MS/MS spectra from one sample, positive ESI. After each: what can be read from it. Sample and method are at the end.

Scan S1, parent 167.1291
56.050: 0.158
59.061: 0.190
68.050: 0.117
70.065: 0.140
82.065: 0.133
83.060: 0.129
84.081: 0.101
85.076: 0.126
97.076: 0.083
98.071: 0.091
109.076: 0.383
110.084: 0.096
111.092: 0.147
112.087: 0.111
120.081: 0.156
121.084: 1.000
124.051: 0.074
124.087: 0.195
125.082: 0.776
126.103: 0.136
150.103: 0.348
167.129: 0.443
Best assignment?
Composition C8H15N4+; not identified further. Estimated probability 0.98. tR 4.4 min.
Annotated peaks: 56.050: C3H6N+ loss of C5H9N3; 59.061: C2H7N2+ loss of C6H8N2; 68.050: C4H6N+ loss of C4H9N3; 70.065: C4H8N+ loss of C4H7N3; 82.065: C5H8N+ loss of C3H7N3; 83.060: C4H7N2+ loss of C4H8N2; 84.081: C5H10N+ loss of C3H5N3; 85.076: C4H9N2+ loss of C4H6N2; 97.076: C5H9N2+ loss of C3H6N2; 98.071: C4H8N3+ loss of C4H7N; 109.076: C6H9N2+ loss of C2H6N2; 111.092: C6H11N2+ loss of C2H4N2; 112.087: C5H10N3+ loss of C3H5N; 124.087: C6H10N3+ loss of C2H5N; 125.082: C5H9N4+ loss of C3H6; 126.103: C6H12N3+ loss of C2H3N; 150.103: C8H12N3+ loss of NH3; 167.129: precursor

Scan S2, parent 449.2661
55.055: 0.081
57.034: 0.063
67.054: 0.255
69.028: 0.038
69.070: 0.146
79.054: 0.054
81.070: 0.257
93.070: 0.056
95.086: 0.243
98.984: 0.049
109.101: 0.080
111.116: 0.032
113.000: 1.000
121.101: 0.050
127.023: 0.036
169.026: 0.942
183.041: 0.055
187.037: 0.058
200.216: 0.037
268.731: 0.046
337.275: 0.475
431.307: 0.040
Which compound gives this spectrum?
Tentatively CCCCCC=CCC=CCCCCCCCC(=O)OCC(O)COP(=O)(O)OC or a related isomer (C22H41O7P, [M+H]+). Class: Glycerophospholipids. Estimated probability 0.53. tR 4.5 min.
Annotated peaks: 55.055: C4H7+; 57.034: C3H5O+; 67.054: C5H7+; 69.070: C5H9+; 79.054: C6H7+; 81.070: C6H9+; 93.070: C7H9+; 95.086: C7H11+; 98.984: H4O4P+; 109.101: C8H13+; 113.000: CH6O4P+; 121.101: C9H13+; 169.026: C4H10O5P+; 183.041: C5H12O5P+; 187.037: C4H12O6P+; 337.275: C21H37O3+ loss of CH5O4P
Ranked candidates for C22H41O7P [M+H]+: 53% CCCCCC=CCC=CCCCCCCCC(=O)OCC(O)COP(=O)(O)OC; 4% CCCCCC=CCC=CCCCCCCCC(=O)OC(CO)COP(=O)(O)OC (in silico); 43% none of these

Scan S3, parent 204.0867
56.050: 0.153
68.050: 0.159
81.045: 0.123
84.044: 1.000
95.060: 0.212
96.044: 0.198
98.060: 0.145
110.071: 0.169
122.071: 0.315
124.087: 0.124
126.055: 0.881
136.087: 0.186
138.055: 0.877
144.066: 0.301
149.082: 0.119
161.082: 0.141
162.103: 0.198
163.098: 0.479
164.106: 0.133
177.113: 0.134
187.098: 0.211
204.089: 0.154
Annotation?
Tentatively N-acetylglucosamine, CC(=O)NC1C(O)OC(CO)C(O)C1O or a related isomer (C8H15NO6, [M+H-H2O]+). Estimated probability 0.65. tR 4.5 min.
Annotated peaks: 56.050: C3H6N+ loss of C5H8O5; 68.050: C4H6N+ loss of C4H8O5; 84.044: C4H6NO+ loss of C4H8O4; 96.044: C5H6NO+ loss of C3H8O4; 98.060: C5H8NO+ loss of C3H6O4; 126.055: C6H8NO2+ loss of C2H6O3; 138.055: C7H8NO2+ loss of CH6O3; 144.066: C6H10NO3+ loss of C2H4O2; 204.089: precursor
Ranked candidates for C8H15NO6 [M+H-H2O]+: 31% N-acetylglucosamine, CC(=O)NC1C(O)OC(CO)C(O)C1O; 9% N-Acetyl-D-Mannosamine, CC(=O)NC(C=O)C(O)C(O)C(O)CO; 60% none of these

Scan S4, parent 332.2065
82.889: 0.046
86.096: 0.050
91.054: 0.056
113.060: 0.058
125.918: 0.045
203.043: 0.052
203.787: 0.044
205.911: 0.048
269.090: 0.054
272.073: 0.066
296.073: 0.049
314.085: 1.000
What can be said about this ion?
Small ions: 113.060 C6H9O2+, 91.054 C7H7+, 86.096 C5H12N+. No confident formula. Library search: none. tR 4.5 min.

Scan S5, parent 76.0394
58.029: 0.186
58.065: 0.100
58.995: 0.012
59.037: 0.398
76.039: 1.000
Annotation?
Ion C2H6NO2+, likely [M+H]+ of C2H5NO2; structure open. Estimated probability 0.99. tR 4.5 min.
Annotated peaks: 58.029: C2H4NO+ loss of H2O; 76.039: precursor
Ranked candidates for C2H5NO2 [M+H]+: 22% aci-nitroethane, CC=[N+]([O-])O; 11% Acetohydroxamic acid, CC(=O)NO; 4% N-hydroxy-N-methylformamide, CN(O)C=O; 3% N-methoxymethanimine oxide, C=[N+]([O-])OC; 60% none of these

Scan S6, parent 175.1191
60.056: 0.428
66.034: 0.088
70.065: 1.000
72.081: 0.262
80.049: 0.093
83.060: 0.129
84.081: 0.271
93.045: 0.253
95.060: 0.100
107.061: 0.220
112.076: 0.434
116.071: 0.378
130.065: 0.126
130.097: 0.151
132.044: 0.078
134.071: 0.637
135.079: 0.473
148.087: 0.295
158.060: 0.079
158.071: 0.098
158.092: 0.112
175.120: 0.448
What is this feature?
Tentatively Arginine, NC(N)=NCCCC(N)C(=O)O (C6H14N4O2, [M+H]+). Estimated probability 0.65. tR 4.5 min.
Annotated peaks: 66.034: C4H4N+ loss of C2H11N3O2; 70.065: C4H8N+ loss of C2H7N3O2; 72.081: C4H10N+ loss of C2H5N3O2; 80.049: C5H6N+ loss of CH9N3O2; 83.060: C4H7N2+ loss of C2H8N2O2; 84.081: C5H10N+ loss of CH5N3O2; 93.045: C5H5N2+ loss of CH10N2O2; 95.060: C5H7N2+ loss of CH8N2O2; 116.071: C5H10NO2+ loss of CH5N3; 130.097: C5H12N3O+ loss of CH3NO; 158.092: C6H12N3O2+ loss of NH3; 175.120: precursor
Ranked candidates for C6H14N4O2 [M+H]+: 65% Arginine, NC(N)=NCCCC(N)C(=O)O; 35% none of these

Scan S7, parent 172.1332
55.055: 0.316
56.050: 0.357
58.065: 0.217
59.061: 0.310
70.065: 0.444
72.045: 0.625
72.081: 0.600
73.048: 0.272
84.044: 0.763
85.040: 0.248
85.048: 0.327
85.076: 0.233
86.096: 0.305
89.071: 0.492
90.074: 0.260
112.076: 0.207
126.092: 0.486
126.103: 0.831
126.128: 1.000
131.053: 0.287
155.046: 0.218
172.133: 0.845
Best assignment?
Ion C9H18NO2+, likely [M+H]+ of C9H17NO2; structure open. Estimated probability 0.76. tR 4.5 min.
Annotated peaks: 55.055: C4H7+ loss of C5H11NO2; 56.050: C3H6N+ loss of C6H12O2; 58.065: C3H8N+ loss of C6H10O2; 70.065: C4H8N+ loss of C5H10O2; 72.045: C3H6NO+ loss of C6H12O; 72.081: C4H10N+ loss of C5H8O2; 84.044: C4H6NO+ loss of C5H12O; 86.096: C5H12N+ loss of C4H6O2; 112.076: C6H10NO+ loss of C3H8O; 126.092: C7H12NO+ loss of C2H6O; 126.128: C8H16N+ loss of CH2O2; 172.133: precursor

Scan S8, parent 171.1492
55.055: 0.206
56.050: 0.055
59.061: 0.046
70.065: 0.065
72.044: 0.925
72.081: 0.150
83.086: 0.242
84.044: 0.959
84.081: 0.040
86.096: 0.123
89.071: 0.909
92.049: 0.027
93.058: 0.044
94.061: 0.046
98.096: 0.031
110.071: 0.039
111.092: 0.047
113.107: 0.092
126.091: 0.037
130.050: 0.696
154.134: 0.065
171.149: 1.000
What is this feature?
Best ion formula, uncertain: C9H19N2O+. Estimated probability 0.57. tR 4.6 min.
Annotated peaks: 55.055: C4H7+ loss of C5H12N2O; 56.050: C3H6N+ loss of C6H13NO; 59.061: C2H7N2+ loss of C7H12O; 70.065: C4H8N+ loss of C5H11NO; 72.044: C3H6NO+ loss of C6H13N; 72.081: C4H10N+ loss of C5H9NO; 83.086: C6H11+ loss of C3H8N2O; 84.044: C4H6NO+ loss of C5H13N; 84.081: C5H10N+ loss of C4H9NO; 86.096: C5H12N+ loss of C4H7NO; 89.071: C3H9N2O+ loss of C6H10; 111.092: C6H11N2+ loss of C3H8O; 113.107: C6H13N2+ loss of C3H6O; 171.149: precursor

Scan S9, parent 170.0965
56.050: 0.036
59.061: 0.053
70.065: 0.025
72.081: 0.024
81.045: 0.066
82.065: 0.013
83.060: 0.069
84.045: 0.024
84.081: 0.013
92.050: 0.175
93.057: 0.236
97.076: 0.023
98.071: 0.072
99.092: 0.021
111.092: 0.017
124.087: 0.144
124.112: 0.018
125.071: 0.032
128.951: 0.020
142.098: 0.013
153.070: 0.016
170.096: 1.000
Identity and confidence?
Composition C12H12N+; not identified further. tR 4.6 min.

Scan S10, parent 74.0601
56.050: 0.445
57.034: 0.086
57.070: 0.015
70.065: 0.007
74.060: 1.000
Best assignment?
Tentatively Aminoacetone, CC(=O)CN (C3H7NO, [M+H]+). Estimated probability 0.52. tR 4.6 min.
Annotated peaks: 56.050: C3H6N+ loss of H2O; 57.034: C3H5O+ loss of NH3; 74.060: precursor
Ranked candidates for C3H7NO [M+H]+: 52% Aminoacetone, CC(=O)CN; 48% none of these

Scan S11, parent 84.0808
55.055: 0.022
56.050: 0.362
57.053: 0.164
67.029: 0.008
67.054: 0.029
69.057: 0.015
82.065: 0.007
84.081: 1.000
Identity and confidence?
Ion C5H10N+, likely [M+H]+ of C5H9N; structure open. Estimated probability 0.74. tR 4.6 min.
Annotated peaks: 55.055: C4H7+ loss of CH3N; 56.050: C3H6N+ loss of C2H4; 67.054: C5H7+ loss of NH3; 84.081: precursor

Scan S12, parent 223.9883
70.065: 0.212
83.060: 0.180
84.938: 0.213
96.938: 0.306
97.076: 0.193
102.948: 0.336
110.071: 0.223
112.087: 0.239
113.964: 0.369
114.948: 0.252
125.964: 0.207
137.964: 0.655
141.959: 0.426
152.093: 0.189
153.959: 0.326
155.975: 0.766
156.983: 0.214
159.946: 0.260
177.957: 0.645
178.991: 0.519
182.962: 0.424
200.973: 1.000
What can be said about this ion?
Likely inorganic or metal-containing ion. A better scan would help confirm this. Estimated probability 0.78. tR 4.6 min.

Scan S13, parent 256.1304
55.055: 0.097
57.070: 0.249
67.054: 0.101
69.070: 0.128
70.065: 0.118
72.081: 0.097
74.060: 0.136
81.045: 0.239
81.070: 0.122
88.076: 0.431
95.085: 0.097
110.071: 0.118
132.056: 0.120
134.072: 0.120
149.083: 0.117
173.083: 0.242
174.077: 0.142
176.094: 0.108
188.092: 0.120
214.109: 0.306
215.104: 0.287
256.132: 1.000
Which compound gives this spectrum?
Best ion formula, uncertain: C14H19NNaO2+. Another ion of the same compound would help confirm this. Estimated probability 0.90. tR 4.7 min.
Annotated peaks: 55.055: C4H7+; 57.070: C4H9+ loss of C10H10NNaO2; 67.054: C5H7+ loss of C9H12NNaO2; 69.070: C5H9+ loss of C9H10NNaO2; 70.065: C4H8N+ loss of C10H11NaO2; 72.081: C4H10N+ loss of C10H9NaO2; 74.060: C3H8NO+ loss of C11H11NaO; 81.070: C6H9+ loss of C8H10NNaO2; 88.076: C4H10NO+ loss of C10H9NaO; 95.085: C7H11+ loss of C7H8NNaO2; 134.072: C9H10O+•; 149.083: C9H11NO+•; 215.104: C12H16NaO2+ loss of C2H3N; 256.132: precursor

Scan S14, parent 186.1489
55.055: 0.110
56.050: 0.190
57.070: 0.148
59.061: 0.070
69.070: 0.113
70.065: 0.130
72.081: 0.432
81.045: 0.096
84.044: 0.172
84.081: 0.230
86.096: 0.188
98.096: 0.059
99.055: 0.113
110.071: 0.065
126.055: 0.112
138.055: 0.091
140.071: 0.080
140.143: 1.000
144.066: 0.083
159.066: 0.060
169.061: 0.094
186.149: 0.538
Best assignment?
Ion C10H20NO2+, likely [M+H]+ of C10H19NO2; structure open. Estimated probability 0.82. tR 4.7 min.
Annotated peaks: 55.055: C4H7+ loss of C6H13NO2; 56.050: C3H6N+ loss of C7H14O2; 57.070: C4H9+ loss of C6H11NO2; 69.070: C5H9+ loss of C5H11NO2; 70.065: C4H8N+ loss of C6H12O2; 72.081: C4H10N+ loss of C6H10O2; 84.044: C4H6NO+ loss of C6H14O; 84.081: C5H10N+ loss of C5H10O2; 86.096: C5H12N+ loss of C5H8O2; 98.096: C6H12N+ loss of C4H8O2; 140.143: C9H18N+ loss of CH2O2; 186.149: precursor
Ranked candidates for C10H19NO2 [M+H]+: 6% 3-methyl-2-(pent-4-enylamino)butanoic acid, C=CCCCNC(C(=O)O)C(C)C; 5% 2-(cyclopentylamino)-3-methylbutanoic acid, CC(C)C(NC1CCCC1)C(=O)O; 4% 3-methyl-2-(3-methylbut-2-enylamino)butanoic acid, CC(C)=CCNC(C(=O)O)C(C)C; 85% none of these

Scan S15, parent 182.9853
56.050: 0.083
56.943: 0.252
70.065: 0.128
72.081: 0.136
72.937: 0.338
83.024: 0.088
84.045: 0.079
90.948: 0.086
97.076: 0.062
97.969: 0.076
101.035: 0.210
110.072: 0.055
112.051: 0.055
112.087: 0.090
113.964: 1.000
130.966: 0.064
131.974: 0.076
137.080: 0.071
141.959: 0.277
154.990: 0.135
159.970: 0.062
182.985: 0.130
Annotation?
Likely iron adduct ion: FeC5H7N2O2+. Estimated probability 0.89. tR 4.7 min.

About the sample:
Organism: Mus musculus
MS platform: Q Exactive
Sample: method: C8 reverse phase, positive mode, Q Exactive ddMS2; time: 89 days post infection; treatment: uninfected control; material: small intestine contents
Project: Mice GIMap Small-Intestine Positive
